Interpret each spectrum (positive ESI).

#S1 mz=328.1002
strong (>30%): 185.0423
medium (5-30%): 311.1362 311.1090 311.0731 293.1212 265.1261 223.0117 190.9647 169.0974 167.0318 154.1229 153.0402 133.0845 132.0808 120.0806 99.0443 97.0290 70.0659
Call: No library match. Formula: undetermined. Low-mass fragments fit 169.0974 C8H13N2O2+, 132.0808 C9H10N+, 120.0806 C8H10N+, 99.0443 C5H7O2+, 97.0290 C5H5O2+. It comes off at 304 s.

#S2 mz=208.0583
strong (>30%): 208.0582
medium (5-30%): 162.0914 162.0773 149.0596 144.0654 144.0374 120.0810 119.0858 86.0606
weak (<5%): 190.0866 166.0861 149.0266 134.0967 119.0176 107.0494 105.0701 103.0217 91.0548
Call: Composition C8H11NNaO4+; not identified further. Another ion of the same compound would help confirm this. It comes off at 305 s.

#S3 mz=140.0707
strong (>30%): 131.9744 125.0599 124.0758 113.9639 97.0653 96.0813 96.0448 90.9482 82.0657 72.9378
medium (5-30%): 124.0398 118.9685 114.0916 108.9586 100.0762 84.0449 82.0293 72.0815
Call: Composition C7H10NO2+; not identified further. It comes off at 306 s.

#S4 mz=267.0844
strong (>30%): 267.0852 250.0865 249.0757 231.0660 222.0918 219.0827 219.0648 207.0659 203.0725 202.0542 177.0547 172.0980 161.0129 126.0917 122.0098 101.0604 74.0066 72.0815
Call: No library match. Formula: undetermined. Precursor loses H2O to 249.0757, CH4S to 219.0827. Low-mass fragments fit 101.0604 C5H9O2+, 72.0815 C4H10N+. It comes off at 311 s.

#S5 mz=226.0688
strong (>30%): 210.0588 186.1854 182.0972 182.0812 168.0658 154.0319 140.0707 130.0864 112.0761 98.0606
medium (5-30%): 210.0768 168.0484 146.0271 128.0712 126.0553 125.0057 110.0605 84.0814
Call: Best ion formula, uncertain: C8H13NNaO5+. Another ion of the same compound would help confirm this. It comes off at 315 s.

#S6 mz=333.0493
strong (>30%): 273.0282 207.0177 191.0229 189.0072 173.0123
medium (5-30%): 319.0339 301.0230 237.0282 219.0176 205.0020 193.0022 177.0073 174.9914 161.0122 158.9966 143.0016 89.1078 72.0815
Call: Likely metal adduct ion. It comes off at 323 s.

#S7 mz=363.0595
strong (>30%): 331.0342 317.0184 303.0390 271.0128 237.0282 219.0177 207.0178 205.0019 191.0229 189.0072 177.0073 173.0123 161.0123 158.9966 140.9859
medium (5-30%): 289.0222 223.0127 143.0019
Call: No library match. Formula: undetermined. Precursor loses CH4O to 331.0342, C2H6O to 317.0184, C2H4O2 to 303.0390. It comes off at 323 s.

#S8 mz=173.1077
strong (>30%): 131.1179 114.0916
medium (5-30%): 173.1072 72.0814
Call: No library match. Formula: undetermined. It comes off at 325 s.

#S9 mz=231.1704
strong (>30%): 86.0970 [C5H12N+]
medium (5-30%): 231.1704 [C11H23N2O3+ (precursor)] 72.0815 [C4H10N+]
Call: [M+H]+ of C11H22N2O3; a weak lead is H-Ile-Val-OH, CCC(C)C(N)C(=O)NC(C(=O)O)C(C)C or something close to it. Likely class: Carboxylic acids and derivatives. It comes off at 325 s.
Structure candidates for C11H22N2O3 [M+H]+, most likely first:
- 0.26 H-Ile-Val-OH, CCC(C)C(N)C(=O)NC(C(=O)O)C(C)C
- 0.06 Leucylvaline, CC(C)CC(N)C(=O)NC(C(=O)O)C(C)C
- 0.68 none of these

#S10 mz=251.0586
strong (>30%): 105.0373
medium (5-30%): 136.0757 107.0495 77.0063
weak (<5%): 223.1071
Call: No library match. Candidate ion formulas, none certain: C9H15O6S+ 0.84. The first would be C9H14O6S as [M+H]+. If C9H15O6S+: fragments: 107.0495 C7H7O+, 105.0373 C4H9OS+, 77.0063 C2H5OS+. It comes off at 325 s.

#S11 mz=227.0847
strong (>30%): 227.0854 [C10H15N2O2S+ (precursor)] 125.0713 [C6H9N2O+] 70.0659 [C4H8N+]
medium (5-30%): 209.0928 199.0896 [C9H15N2OS+ loss of CO] 182.0637 [C9H12NOS+ loss of CH3NO] 181.0975 [C9H13N2O2+ loss of CH2S] 153.0659 [C7H9N2O2+ loss of C3H6S] 136.0759 [C8H10NO+ loss of C2H5NOS] 86.0971 [C5H12N+] 84.0450 [C4H6NO+]
Call: Best ion formula, uncertain: C10H15N2O2S+. It comes off at 332 s.

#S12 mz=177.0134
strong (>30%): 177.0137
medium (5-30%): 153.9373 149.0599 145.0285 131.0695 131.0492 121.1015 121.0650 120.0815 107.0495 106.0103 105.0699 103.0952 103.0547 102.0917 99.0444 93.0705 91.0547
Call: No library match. Formula: undetermined. It comes off at 333 s.

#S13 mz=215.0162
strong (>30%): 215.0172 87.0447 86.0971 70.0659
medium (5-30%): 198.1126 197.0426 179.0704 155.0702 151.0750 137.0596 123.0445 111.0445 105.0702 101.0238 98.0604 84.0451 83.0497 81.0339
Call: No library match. Formula: undetermined. Low-mass fragments fit 101.0238 C4H5O3+, 87.0447 C4H7O2+. It comes off at 335 s.

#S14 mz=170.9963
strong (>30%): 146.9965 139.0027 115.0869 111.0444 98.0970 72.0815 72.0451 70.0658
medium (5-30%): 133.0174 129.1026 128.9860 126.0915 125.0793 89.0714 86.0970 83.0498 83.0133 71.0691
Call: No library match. Formula: undetermined. Precursor loses C2H2O to 128.9860. Low-mass fragments fit 83.0133 C4H3O2+. It comes off at 337 s.

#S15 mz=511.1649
strong (>30%): 268.0805 267.0769
medium (5-30%): 204.0829 [C10H15NNaS+] 203.0795 [C9H12N2NaO2+] 127.9219
Call: Best ion formula, uncertain: C20H32N4NaO6S2+. Likely class: Carboxylic acids and derivatives. It comes off at 340 s.

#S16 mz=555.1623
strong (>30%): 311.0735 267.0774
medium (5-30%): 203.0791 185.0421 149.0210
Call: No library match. Formula: undetermined. It comes off at 342 s.

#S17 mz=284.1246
strong (>30%): 209.0921 [C10H13N2O3+ loss of C2H5NO2] 181.0972 [C9H13N2O2+] 84.0450 [C4H6NO+] 70.0659 [C4H8N+]
medium (5-30%): 173.0919 [C7H13N2O3+] 76.0400 [C2H6NO2+]
Call: Likely formula C12H17N3O5 ([M+H]+, ion C12H18N3O5+). It comes off at 347 s.
Structure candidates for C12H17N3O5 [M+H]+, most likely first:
- 0.16 O=C(O)CNC(=O)C1CCCN1C(=O)C1CCC(=O)N1 (in silico)
- 0.06 O=C1CCC(C(=O)NCC(=O)N2CCCC2C(=O)O)N1
- 0.78 none of these

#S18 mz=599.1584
strong (>30%): 311.0737 [C12H16NaO8+]
medium (5-30%): 185.0422 [C6H10NaO5+] 149.0210 [C6H6NaO3+]
Call: Composition C24H32NaO16+; not identified further. It comes off at 348 s.

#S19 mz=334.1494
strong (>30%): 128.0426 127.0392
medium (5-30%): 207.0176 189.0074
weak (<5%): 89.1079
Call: Best ion formula, uncertain: C14H24NO8+. Some main peaks are unassigned, so the spectrum may be mixed. It comes off at 348 s.

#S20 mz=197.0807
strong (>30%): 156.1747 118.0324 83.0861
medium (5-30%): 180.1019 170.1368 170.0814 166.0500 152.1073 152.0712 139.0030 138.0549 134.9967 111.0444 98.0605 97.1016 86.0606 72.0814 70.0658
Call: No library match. Formula: undetermined. Low-mass fragments fit 152.0712 C8H10NO2+, 138.0549 C7H8NO2+, 111.0444 C6H7O2+, 97.1016 C7H13+, 86.0606 C4H8NO+, 83.0861 C6H11+. It comes off at 350 s.

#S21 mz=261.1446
strong (>30%): 86.0970 [C5H12N+]
medium (5-30%): 162.0762 [C6H12NO4+ loss of C5H9NO] 148.0604 [C5H10NO4+] 102.0554 [C4H8NO2+] 72.0815 [C4H10N+]
Call: [M+H]+ of C11H20N2O5; a weak lead is 2-[[(2S)-2-aminohexanoyl]amino]pentanedioic acid, CCCCC(N)C(=O)NC(CCC(=O)O)C(=O)O or something close to it. Likely class: Carboxylic acids and derivatives. It comes off at 352 s.

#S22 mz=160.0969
strong (>30%): 116.0709 [C5H10NO2+ loss of C2H4O] 102.0554 [C4H8NO2+ loss of C3H6O] 100.0761 [C5H10NO+ loss of C2H4O2] 100.0398 [C4H6NO2+ loss of C3H8O] 88.0763 [C4H10NO+ loss of C3H4O2]
medium (5-30%): 132.0656 [C5H10NO3+ loss of C2H4] 128.0343 114.0553 [C5H8NO2+ loss of C2H6O] 99.0445 [C5H7O2+ loss of C2H7NO] 82.0294 [C4H4NO+ loss of C3H10O2]
weak (<5%): 110.0241 84.0450 [C4H6NO+ loss of C3H8O2] 73.0530 71.0499 [C4H7O+ loss of C3H7NO2]
Call: Likely formula C7H13NO3 ([M+H]+, ion C7H14NO3+). It comes off at 352 s.

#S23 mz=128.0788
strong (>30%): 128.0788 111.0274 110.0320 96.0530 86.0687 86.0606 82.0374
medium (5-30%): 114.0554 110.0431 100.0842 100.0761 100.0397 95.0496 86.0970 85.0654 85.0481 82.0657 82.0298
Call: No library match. Formula: undetermined. Precursor loses CH4O to 96.0530, C2H2O to 86.0687, C2H6O to 82.0374. It comes off at 354 s.

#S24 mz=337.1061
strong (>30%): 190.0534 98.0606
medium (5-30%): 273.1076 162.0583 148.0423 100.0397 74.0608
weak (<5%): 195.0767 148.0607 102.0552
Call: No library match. Candidate ion formulas, none certain: C12H21N2O7S+ 0.28. Low-mass fragments fit 100.0397 C4H6NO2+, 98.0606 C5H8NO+, 74.0608 C3H8NO+. It comes off at 354 s.

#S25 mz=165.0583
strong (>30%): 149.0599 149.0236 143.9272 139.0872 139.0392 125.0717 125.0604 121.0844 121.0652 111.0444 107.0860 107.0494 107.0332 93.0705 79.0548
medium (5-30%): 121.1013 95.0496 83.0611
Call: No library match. Formula: undetermined. It comes off at 359 s.

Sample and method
Species named by the depositors: Streptomyces
MS platform: Q Exactive
Genotype: wild type
Extract: methanol
Study: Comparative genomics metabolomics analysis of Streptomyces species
